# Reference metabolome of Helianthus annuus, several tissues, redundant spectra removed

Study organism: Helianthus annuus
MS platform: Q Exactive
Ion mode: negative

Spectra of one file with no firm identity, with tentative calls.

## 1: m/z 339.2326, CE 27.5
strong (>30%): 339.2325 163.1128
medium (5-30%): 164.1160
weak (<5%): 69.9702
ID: [M-H]- of C23H32O2; probably 2,2`-Methylenebis(6-tert-butyl-p-cresol), Cc1cc(Cc2cc(C)cc(C(C)(C)C)c2O)c(O)c(C(C)(C)C)c1 or a near isomer. Likely class: Benzene and substituted derivatives.
Peak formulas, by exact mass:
  163.1128 C11H15O- (C12H16O lost)
  339.2325 precursor
Structure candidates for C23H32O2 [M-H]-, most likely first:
  2,2`-Methylenebis(6-tert-butyl-p-cresol), Cc1cc(Cc2cc(C)cc(C(C)(C)C)c2O)c(O)c(C(C)(C)C)c1, p=0.48
  2-[(2-hydroxy-5-pentylphenyl)methyl]-4-pentylphenol, CCCCCc1ccc(O)c(Cc2cc(CCCCC)ccc2O)c1, p=0.04
  something else, p=0.48

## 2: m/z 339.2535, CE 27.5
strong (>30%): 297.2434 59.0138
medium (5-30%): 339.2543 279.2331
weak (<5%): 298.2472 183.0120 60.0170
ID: Tentatively 8-acetyloxyoctadec-9-enoic acid, CCCCCCCCC=CC(CCCCCCC(=O)O)OC(C)=O or a related isomer (C20H36O4, [M-H]-). Likely class: Fatty Acyls.
Peak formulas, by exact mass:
  59.0138 C2H3O2-
  279.2331 C18H31O2- (C2H4O2 lost)
  339.2543 precursor
Structure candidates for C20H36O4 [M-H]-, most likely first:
  8-acetyloxyoctadec-9-enoic acid, CCCCCCCCC=CC(CCCCCCC(=O)O)OC(C)=O, p=0.18
  12-acetyloxyoctadec-9-enoic acid, CCCCCCC(CC=CCCCCCCCC(=O)O)OC(C)=O, p=0.14
  10-acetyloxyoctadec-8-enoic acid, CCCCCCCCC(C=CCCCCCCC(=O)O)OC(C)=O, p=0.09
  9-acetyloxyoctadec-12-enoic acid, CCCCCC=CCCC(CCCCCCCC(=O)O)OC(C)=O, p=0.06
  2-acetyloxyoctadec-9-enoic acid, CCCCCCCCC=CCCCCCCC(OC(C)=O)C(=O)O, p=0.06
  something else, p=0.47

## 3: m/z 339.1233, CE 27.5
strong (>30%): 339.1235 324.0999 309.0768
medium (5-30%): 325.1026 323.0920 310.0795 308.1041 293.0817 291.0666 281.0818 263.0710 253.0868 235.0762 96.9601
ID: C20H19O5-; most likely C20H20O5 as [M-H]-. No structure assigned.

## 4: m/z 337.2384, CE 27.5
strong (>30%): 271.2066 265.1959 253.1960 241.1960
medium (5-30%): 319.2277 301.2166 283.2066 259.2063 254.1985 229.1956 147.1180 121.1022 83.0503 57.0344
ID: Tentatively CC(=CCCC(=CCCC(C)=CCCC(=CCO)CO)CO)CO or a related isomer (C20H34O4, [M-H]-).
Peak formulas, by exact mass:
  57.0344 C3H5O-
  83.0503 C5H7O-
  121.1022 C9H13-
  147.1180 C11H15- (C9H18O4 lost)
  241.1960 C18H25- (C2H8O4 lost)
  253.1960 C19H25- (CH8O4 lost)
  271.2066 C19H27O- (CH6O3 lost)

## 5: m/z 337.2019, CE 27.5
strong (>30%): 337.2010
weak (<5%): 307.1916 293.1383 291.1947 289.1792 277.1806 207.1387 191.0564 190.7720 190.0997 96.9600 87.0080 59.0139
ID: Mass differences fit CH2O to 307.1916, C2H4O2 to 277.1806. Fragments with one fitting formula: 59.0139 C2H3O2-. No formula scored well. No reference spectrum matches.

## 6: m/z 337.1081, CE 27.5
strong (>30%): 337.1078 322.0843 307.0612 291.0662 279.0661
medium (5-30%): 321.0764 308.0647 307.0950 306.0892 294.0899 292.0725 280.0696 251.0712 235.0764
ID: C20H17O5-; most likely C20H18O5 as [M-H]-. No structure assigned.

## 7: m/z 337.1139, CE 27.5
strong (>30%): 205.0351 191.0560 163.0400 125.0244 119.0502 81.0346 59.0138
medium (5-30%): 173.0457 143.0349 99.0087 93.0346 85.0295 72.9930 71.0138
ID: C13H21O10-; most likely C13H22O10 as [M-H]-. No structure assigned.
Peak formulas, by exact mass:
  59.0138 C2H3O2-
  71.0138 C3H3O2-
  72.9930 C2HO3-
  81.0346 C5H5O-
  85.0295 C4H5O2-
  93.0346 C6H5O-
  99.0087 C4H3O3-
  119.0502 C8H7O-
  125.0244 C6H5O3-
  143.0349 C6H7O4- (C7H14O6 lost)
  163.0400 C9H7O3- (C4H14O7 lost)
  173.0457 C7H9O5- (C6H12O5 lost)
  191.0560 C7H11O6- (C6H10O4 lost)
  205.0351 C7H9O7- (C6H12O3 lost)
Structure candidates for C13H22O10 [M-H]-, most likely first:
  COC1OC(CO)C(O)C(OC2OC3COC(C3O)C2O)C1O, p=0.08
  OCC1OC(OC2C(O)CC3(CO)OCC2O3)C(O)C(O)C1O, p=0.08
  COC1C(O)OC2COC1C2OC1OC(CO)C(O)C(O)C1O, p=0.05
  COC1C(OC2C(O)C(O)OC(CO)C2O)OC2COC1C2O, p=0.04
  something else, p=0.75

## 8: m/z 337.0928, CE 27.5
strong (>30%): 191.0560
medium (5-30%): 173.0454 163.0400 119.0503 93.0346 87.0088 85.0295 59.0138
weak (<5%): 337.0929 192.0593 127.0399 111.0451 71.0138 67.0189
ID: Tentatively O=C(C=Cc1ccc(O)cc1)OC1CC(O)(C(=O)O)CC(O)C1O (C16H18O8, [M-H]-). Likely class: Organooxygen compounds.
Peak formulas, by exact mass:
  59.0138 C2H3O2-
  85.0295 C4H5O2-
  87.0088 C3H3O3-
  93.0346 C6H5O-
  111.0451 C6H7O2-
  119.0503 C8H7O-
  163.0400 C9H7O3- (C7H10O5 lost)
  173.0454 C7H9O5- (C9H8O3 lost)
  191.0560 C7H11O6- (C9H6O2 lost)
  337.0929 precursor
Structure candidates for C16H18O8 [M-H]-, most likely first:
  O=C(C=Cc1ccc(O)cc1)OC1CC(O)(C(=O)O)CC(O)C1O, p=0.60
  O=C(C=Cc1ccc(O)cc1)OC1(C(=O)O)CC(O)C(O)C(O)C1, p=0.08
  4-P-Coumaroylquinic acid, O=C(C=Cc1ccc(O)cc1)OC1C(O)CC(O)(C(=O)O)CC1O, p=0.03
  something else, p=0.29

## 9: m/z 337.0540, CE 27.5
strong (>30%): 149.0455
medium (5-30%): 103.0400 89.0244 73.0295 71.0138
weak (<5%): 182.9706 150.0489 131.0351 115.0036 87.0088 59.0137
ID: Formula candidates: C8H18O12P-, score 0.50. If right, neutral C8H19O12P, [M-H]-. If C8H18O12P-: main product ions: 149.0455 C5H9O5-, 103.0400 C4H7O3-, 89.0244 C3H5O3-, 73.0295 C3H5O2-, 71.0138 C3H3O2-. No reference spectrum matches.

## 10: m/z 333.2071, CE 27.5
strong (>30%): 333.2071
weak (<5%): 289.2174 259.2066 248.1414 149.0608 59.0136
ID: The ion is C20H29O4-.
Peak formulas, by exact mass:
  59.0136 C2H3O2-
  149.0608 C9H9O2- (C11H20O2 lost)
  259.2066 C18H27O- (C2H2O3 lost)
  289.2174 C19H29O2- (CO2 lost)
  333.2071 precursor

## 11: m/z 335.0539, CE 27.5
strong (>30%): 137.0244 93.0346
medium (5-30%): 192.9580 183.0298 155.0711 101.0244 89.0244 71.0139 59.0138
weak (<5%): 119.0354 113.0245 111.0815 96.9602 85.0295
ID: Ion formula probably C13H16ClO8-.
Peak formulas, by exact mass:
  59.0138 C2H3O2-
  71.0139 C3H3O2-
  85.0295 C4H5O2-
  89.0244 C3H5O3-
  93.0346 C6H5O-
  101.0244 C4H5O3-
  111.0815 C7H11O-
  113.0245 C5H5O3-
  119.0354 C4H7O4-
  137.0244 C7H5O3- (C6H11ClO5 lost)
  155.0711 C8H11O3- (C5H5ClO5 lost)
  183.0298 C8H7O5- (C5H9ClO3 lost)

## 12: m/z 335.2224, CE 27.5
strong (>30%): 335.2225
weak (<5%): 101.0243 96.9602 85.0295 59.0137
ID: Ion formula probably C20H31O4-.

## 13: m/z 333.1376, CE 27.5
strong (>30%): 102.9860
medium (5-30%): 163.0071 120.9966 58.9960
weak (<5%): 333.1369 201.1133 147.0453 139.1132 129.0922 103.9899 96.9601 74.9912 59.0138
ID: Formula candidates: C15H25O6S-, score 0.85. If C15H25O6S-: main product ions: 163.0071 C5H7O4S-, 120.9966 C3H5O3S-, 102.9860 C3H3O2S-, 58.9960 C2H3S-. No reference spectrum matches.

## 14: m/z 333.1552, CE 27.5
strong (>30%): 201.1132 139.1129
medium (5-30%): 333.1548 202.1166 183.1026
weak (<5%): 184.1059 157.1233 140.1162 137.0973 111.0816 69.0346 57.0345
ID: Ion formula probably C15H25O8-.
Peak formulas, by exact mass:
  57.0345 C3H5O-
  139.1129 C9H15O- (C6H10O7 lost)
  183.1026 C10H15O3- (C5H10O5 lost)
  201.1132 C10H17O4- (C5H8O4 lost)
  333.1548 precursor

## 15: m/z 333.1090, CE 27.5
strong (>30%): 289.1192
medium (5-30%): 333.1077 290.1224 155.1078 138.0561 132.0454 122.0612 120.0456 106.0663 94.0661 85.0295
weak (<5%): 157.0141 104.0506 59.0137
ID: C16H17N2O6-; most likely C16H18N2O6 as [M-H]-. No structure assigned.

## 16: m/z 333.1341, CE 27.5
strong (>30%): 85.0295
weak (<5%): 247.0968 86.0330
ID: C18H21O6-; most likely C18H22O6 as [M-H]-. No structure assigned.
Peak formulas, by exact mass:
  85.0295 C4H5O2-

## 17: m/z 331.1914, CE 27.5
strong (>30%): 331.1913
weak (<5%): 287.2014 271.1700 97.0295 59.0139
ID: The ion is C20H27O4-.
Peak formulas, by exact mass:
  59.0139 C2H3O2-
  97.0295 C5H5O2-
  331.1913 precursor

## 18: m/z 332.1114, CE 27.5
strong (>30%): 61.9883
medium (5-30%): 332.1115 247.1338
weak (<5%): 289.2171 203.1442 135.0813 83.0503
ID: No formula scored well. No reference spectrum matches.

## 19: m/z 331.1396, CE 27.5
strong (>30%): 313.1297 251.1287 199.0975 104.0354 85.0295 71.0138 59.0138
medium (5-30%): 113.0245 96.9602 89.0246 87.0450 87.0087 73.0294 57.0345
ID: C15H23O8-; most likely C15H24O8 as [M-H]-. No structure assigned.
Peak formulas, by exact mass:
  57.0345 C3H5O-
  59.0138 C2H3O2-
  71.0138 C3H3O2-
  73.0294 C3H5O2-
  85.0295 C4H5O2-
  87.0087 C3H3O3-
  87.0450 C4H7O2-
  89.0246 C3H5O3-
  113.0245 C5H5O3-
  199.0975 C10H15O4- (C5H8O4 lost)
  251.1287 C14H19O4- (CH4O4 lost)
  313.1297 C15H21O7- (H2O lost)

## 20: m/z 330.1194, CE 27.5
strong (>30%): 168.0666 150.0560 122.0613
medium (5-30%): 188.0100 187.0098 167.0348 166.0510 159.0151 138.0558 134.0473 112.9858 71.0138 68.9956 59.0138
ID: [M-H]- of C14H21NO8; probably Pyridoxine + O-Hex, Cc1ncc(COC2OC(CO)C(O)C(O)C2O)c(CO)c1O or a near isomer.
Peak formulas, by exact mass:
  59.0138 C2H3O2-
  71.0138 C3H3O2-
  122.0613 C7H8NO-
  134.0473 C4H8NO4- (C10H12O4 lost)
  138.0558 C7H8NO2- (C7H12O6 lost)
  150.0560 C8H8NO2- (C6H12O6 lost)
  159.0151 C2H7O8- (C12H13N lost)
  166.0510 C8H8NO3- (C6H12O5 lost)
  167.0348 C8H7O4- (C6H13NO4 lost)
  168.0666 C8H10NO3- (C6H10O5 lost)
Structure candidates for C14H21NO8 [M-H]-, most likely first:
  Pyridoxine + O-Hex, Cc1ncc(COC2OC(CO)C(O)C(O)C2O)c(CO)c1O, p=0.16
  Cc1ncc(COCC2OC(O)C(O)C(O)C2O)c(CO)c1O, p=0.08
  Cc1ncc(CO)c(CO)c1OC1OC(CO)C(O)C(O)C1O (in silico), p=0.03
  something else, p=0.73

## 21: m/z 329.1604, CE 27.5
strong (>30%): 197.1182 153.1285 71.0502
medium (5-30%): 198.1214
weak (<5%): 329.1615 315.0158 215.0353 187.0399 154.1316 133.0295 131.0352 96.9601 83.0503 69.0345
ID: Ion formula probably C16H25O7-.
Peak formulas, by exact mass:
  71.0502 C4H7O-
  153.1285 C10H17O- (C6H8O6 lost)
  197.1182 C11H17O3- (C5H8O4 lost)
  329.1615 precursor

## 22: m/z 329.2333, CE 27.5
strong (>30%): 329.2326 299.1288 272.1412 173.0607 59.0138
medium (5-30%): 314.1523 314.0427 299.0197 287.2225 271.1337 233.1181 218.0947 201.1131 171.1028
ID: Ion formula probably C18H33O5-.

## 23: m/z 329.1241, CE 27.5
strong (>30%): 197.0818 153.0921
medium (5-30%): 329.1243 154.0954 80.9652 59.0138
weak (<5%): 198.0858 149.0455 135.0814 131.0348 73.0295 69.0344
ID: C15H21O8-; most likely C15H22O8 as [M-H]-. No structure assigned.
Peak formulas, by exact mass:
  59.0138 C2H3O2-
  153.0921 C9H13O2- (C6H8O6 lost)
  197.0818 C10H13O4- (C5H8O4 lost)
  329.1243 precursor

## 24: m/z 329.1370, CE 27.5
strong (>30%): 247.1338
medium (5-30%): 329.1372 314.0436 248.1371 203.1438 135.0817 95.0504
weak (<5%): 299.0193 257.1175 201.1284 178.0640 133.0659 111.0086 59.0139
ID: Fragments with one fitting formula: 135.0817 C9H11O-, 95.0504 C6H7O-. No formula scored well. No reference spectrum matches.

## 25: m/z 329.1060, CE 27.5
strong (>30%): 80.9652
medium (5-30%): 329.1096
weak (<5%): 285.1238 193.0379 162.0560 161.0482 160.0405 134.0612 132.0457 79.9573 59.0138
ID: Formula candidates: C15H21O6S-, score 0.10. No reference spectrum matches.

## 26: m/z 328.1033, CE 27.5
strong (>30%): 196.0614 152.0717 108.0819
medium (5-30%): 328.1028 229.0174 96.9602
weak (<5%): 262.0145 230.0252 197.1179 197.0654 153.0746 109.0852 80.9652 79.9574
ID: Mass differences fit C5H8O4 to 196.0614, C6H8O6 to 152.0717. Fragments with one fitting formula: 152.0717 C8H10NO2-, 108.0819 C7H10N-. No formula scored well. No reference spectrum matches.

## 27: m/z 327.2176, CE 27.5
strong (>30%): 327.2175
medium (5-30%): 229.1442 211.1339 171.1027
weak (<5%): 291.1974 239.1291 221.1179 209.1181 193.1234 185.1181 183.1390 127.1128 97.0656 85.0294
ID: Probably FA 18:2;O3, C18H32O5, as [M-H]-.
Peak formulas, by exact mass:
  85.0294 C4H5O2-
  97.0656 C6H9O-
  127.1128 C8H15O-
  171.1027 C9H15O3- (C9H16O2 lost)
  183.1390 C11H19O2- (C7H12O3 lost)
  185.1181 C10H17O3- (C8H14O2 lost)
  193.1234 C12H17O2- (C6H14O3 lost)
  209.1181 C12H17O3- (C6H14O2 lost)
  211.1339 C12H19O3- (C6H12O2 lost)
  239.1291 C13H19O4- (C5H12O lost)
  291.1974 C18H27O3- (2 H2O lost)
  327.2175 precursor

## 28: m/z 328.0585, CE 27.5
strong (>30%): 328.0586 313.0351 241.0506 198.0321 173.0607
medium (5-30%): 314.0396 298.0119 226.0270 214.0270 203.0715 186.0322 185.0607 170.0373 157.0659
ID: Fragments with one fitting formula: 157.0659 C11H9O-. No formula scored well. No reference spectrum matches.

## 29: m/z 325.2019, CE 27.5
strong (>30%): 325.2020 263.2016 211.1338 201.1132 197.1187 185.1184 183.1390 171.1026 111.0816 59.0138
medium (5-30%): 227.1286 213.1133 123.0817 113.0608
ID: Tentatively the lipid FA 18:3;O3 (C18H30O5, [M-H]-).
Peak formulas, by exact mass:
  59.0138 C2H3O2-
  111.0816 C7H11O-
  113.0608 C6H9O2-
  123.0817 C8H11O-
  171.1026 C9H15O3- (C9H14O2 lost)
  183.1390 C11H19O2- (C7H10O3 lost)
  185.1184 C10H17O3- (C8H12O2 lost)
  197.1187 C11H17O3- (C7H12O2 lost)
  201.1132 C10H17O4- (C8H12O lost)
  211.1338 C12H19O3- (C6H10O2 lost)
  213.1133 C11H17O4- (C7H12O lost)
  227.1286 C12H19O4- (C6H10O lost)
  263.2016 C17H27O2- (CH2O3 lost)
  325.2020 precursor
